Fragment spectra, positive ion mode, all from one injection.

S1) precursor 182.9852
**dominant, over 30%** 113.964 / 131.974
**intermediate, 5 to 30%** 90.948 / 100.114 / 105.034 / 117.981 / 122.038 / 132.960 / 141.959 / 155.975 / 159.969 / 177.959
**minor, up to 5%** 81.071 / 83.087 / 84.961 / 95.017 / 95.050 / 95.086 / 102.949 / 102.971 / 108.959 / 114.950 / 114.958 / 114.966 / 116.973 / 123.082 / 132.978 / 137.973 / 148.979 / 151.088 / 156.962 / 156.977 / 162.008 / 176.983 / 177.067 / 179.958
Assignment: Likely inorganic or metal-containing ion. Retention 3.2 min.

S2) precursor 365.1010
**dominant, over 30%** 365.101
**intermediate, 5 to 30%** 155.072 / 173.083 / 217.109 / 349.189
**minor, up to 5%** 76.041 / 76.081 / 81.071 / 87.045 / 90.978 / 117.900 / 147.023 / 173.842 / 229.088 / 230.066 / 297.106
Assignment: Ion formula probably C19H18NaO6+. This scan alone may not settle the call. Retention 3.2 min.
Annotated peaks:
- 81.071 C6H9+
- 87.045 C4H7O2+
- 155.072 C8H11O3+
- 173.083 C8H13O4+
- 229.088 C14H13O3+
- 365.101 C19H18NaO6+ (precursor)

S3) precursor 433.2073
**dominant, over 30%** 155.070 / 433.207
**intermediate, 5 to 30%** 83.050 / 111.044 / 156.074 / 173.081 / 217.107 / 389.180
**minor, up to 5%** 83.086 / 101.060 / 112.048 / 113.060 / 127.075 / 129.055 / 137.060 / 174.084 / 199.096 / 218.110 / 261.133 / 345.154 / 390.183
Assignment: Tentatively 1,4,7,14,17,20-hexaoxacyclohexacosane-8,13,21,26-tetrone, O=C1CCCCC(=O)OCCOCCOC(=O)CCCCC(=O)OCCOCCO1 (C20H32O10, [M+H]+). Class: Carboxylic acids and derivatives. Retention 3.2 min.
Annotated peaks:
- 83.050 C5H7O+
- 111.044 C6H7O2+
- 127.075 C7H11O2+
- 129.055 C6H9O3+
- 155.070 C8H11O3+
- 173.081 C8H13O4+
- 217.107 C10H17O5+
- 389.180 C18H29O9+ (loss of C2H4O)
- 433.207 C20H33O10+ (precursor)
Candidates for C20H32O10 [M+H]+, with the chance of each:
- 1,4,7,14,17,20-hexaoxacyclohexacosane-8,13,21,26-tetrone, O=C1CCCCC(=O)OCCOCCOC(=O)CCCCC(=O)OCCOCCO1, p=0.67
- not listed, p=0.33

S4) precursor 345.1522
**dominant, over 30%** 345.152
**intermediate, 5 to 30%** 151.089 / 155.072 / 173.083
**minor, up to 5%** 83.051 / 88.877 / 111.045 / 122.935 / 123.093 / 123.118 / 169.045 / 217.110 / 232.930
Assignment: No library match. No formula scored well. Fragments with one fitting formula: 123.118 C9H15+, 123.093 C7H11N2+, 83.051 C5H7O+. Retention 3.2 min.

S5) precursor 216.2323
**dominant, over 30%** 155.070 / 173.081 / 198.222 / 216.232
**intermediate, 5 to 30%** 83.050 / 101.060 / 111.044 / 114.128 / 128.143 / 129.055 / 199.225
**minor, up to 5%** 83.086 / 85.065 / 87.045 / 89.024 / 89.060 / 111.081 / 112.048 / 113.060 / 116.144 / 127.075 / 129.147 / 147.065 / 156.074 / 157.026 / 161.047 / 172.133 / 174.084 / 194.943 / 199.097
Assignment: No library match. No formula scored well. Losses from the precursor: H2O to 198.222. Fragments with one fitting formula: 128.143 C8H18N+, 116.144 C7H18N+, 114.128 C7H16N+. Retention 3.4 min.

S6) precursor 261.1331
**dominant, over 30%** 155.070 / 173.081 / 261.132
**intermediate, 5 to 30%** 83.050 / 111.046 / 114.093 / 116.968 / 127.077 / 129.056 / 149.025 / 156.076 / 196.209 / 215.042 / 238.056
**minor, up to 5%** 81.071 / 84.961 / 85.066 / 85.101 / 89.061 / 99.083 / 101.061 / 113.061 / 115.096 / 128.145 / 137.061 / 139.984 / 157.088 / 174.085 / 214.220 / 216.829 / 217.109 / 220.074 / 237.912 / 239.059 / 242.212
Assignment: Probably not a sample metabolite as such: magnesium adduct ion, MgC12H19N3O2+. Retention 3.4 min.

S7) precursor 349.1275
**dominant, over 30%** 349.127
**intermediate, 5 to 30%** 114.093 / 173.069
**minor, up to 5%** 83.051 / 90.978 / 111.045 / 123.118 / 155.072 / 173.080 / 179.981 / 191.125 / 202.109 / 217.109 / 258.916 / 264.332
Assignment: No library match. No formula scored well. Fragments with one fitting formula: 123.118 C9H15+, 114.093 C6H12NO+, 83.051 C5H7O+. Retention 3.3 min.

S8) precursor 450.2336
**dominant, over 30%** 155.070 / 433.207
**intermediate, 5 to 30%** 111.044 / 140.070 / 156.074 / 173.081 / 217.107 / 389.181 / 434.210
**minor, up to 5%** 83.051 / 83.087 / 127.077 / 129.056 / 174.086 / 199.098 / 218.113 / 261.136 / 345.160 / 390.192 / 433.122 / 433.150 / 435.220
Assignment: [M+NH4]+ of C20H32O10, probably 1,4,7,14,17,20-hexaoxacyclohexacosane-8,13,21,26-tetrone, O=C1CCCCC(=O)OCCOCCOC(=O)CCCCC(=O)OCCOCCO1. Class: Carboxylic acids and derivatives. Retention 3.4 min.
Annotated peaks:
- 83.051 C5H7O+
- 111.044 C6H7O2+
- 155.070 C8H11O3+
- 173.081 C8H13O4+
- 217.107 C10H17O5+
- 389.181 C18H29O9+ (loss of C2H7NO)
- 433.207 C20H33O10+ (loss of NH3)
Candidates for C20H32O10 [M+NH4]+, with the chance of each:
- 1,4,7,14,17,20-hexaoxacyclohexacosane-8,13,21,26-tetrone, O=C1CCCCC(=O)OCCOCCOC(=O)CCCCC(=O)OCCOCCO1, p=0.74
- not listed, p=0.26

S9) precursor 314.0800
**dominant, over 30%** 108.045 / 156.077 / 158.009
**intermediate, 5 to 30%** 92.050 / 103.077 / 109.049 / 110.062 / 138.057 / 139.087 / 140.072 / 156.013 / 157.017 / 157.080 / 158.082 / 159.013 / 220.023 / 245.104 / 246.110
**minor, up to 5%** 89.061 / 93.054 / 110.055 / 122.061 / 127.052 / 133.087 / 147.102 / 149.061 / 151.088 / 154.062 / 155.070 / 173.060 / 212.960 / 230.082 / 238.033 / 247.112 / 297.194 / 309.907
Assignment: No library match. Candidate ion formulas, none certain: C12H16N3O5S+ (score 0.10, explains 96%). Fragments with one fitting formula: 138.057 C7H8NO2+, 110.062 C6H8NO+, 103.077 C5H11O2+, 92.050 C6H6N+. Retention 3.4 min.

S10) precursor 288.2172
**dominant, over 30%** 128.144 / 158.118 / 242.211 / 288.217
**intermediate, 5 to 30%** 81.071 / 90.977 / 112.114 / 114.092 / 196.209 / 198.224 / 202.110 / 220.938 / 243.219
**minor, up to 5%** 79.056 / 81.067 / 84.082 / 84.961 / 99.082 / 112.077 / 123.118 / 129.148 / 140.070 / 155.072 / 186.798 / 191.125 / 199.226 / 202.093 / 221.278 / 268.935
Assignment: Ion formula C15H30NO4+; adduct and structure open. This scan alone may not settle the call. Retention 3.3 min.
Annotated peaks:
- 81.071 C6H9+
- 112.114 C7H14N+
- 114.092 C6H12NO+
- 123.118 C9H15+
- 128.144 C8H18N+
- 158.118 C8H16NO2+
- 196.209 C13H26N+ (loss of C2H4O4)
- 198.224 C13H28N+ (loss of C2H2O4)
- 202.110 C9H16NO4+ (loss of C6H14)
- 242.211 C14H28NO2+ (loss of CH2O2)
- 288.217 C15H30NO4+ (precursor)

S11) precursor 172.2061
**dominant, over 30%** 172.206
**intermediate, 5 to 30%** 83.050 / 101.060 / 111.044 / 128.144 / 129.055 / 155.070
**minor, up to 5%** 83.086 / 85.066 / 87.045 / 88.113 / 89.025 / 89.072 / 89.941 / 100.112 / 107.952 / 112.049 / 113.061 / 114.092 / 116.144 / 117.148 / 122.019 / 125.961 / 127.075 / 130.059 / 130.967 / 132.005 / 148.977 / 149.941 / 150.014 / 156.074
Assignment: Ion formula probably C11H26N+. This spectrum alone may not be enough to confirm it. Retention 3.4 min.

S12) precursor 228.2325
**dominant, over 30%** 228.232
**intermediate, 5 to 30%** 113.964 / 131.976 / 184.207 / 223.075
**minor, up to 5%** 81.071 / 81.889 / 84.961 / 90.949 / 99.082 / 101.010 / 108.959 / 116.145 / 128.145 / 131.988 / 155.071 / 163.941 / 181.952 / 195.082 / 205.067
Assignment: Ion formula C14H30NO+; adduct and structure open. This scan alone may not settle the call. Retention 3.3 min.

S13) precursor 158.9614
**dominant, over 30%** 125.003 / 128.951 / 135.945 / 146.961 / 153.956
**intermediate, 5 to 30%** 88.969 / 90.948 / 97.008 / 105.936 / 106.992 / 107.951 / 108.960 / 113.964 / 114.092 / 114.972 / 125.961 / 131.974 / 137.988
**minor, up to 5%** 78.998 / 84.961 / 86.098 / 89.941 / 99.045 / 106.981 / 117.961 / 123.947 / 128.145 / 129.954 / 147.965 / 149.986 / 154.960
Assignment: Likely inorganic or metal-containing ion. Retention 3.4 min.

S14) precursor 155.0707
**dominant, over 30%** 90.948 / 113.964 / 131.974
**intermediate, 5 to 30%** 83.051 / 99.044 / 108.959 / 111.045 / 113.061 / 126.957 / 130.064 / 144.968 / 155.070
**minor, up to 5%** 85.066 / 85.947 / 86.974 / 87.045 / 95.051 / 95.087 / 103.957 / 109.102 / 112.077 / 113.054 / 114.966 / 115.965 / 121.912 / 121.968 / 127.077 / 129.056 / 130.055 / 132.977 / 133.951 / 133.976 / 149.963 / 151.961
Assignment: Ion formula C8H11O3+; adduct and structure open. Possibly formed in the source. Much of the strong signal is not assigned to this ion. Retention 3.4 min.

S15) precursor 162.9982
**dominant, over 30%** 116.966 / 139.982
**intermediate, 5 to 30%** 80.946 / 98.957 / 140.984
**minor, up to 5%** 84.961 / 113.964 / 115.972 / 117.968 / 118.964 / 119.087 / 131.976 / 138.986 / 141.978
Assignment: Likely inorganic or metal-containing ion. Retention 3.1 min.

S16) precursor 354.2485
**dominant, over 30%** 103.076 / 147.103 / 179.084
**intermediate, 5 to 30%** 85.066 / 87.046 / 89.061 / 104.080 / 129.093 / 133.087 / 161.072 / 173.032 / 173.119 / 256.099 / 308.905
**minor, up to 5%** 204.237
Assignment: C16H36NO7+; most likely C16H32O7 as [M+NH4]+. No structure assigned. Retention 3.2 min.
Annotated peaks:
- 85.066 C5H9O+
- 87.046 C4H7O2+
- 89.061 C4H9O2+
- 103.076 C5H11O2+
- 129.093 C7H13O2+
- 133.087 C6H13O3+
- 147.103 C7H15O3+
- 173.119 C9H17O3+

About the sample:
Source: Homo sapiens
Instrument: Q Exactive
Preparation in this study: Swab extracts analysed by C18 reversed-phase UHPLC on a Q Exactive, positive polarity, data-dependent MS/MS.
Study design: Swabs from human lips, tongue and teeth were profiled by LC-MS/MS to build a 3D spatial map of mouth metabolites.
Material: mouth swab
Method: C18 RP-UHPLC, Q Exactive, positive mode
Title: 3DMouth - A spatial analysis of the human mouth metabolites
Keywords: Human, Swab, Mouth, Teeth
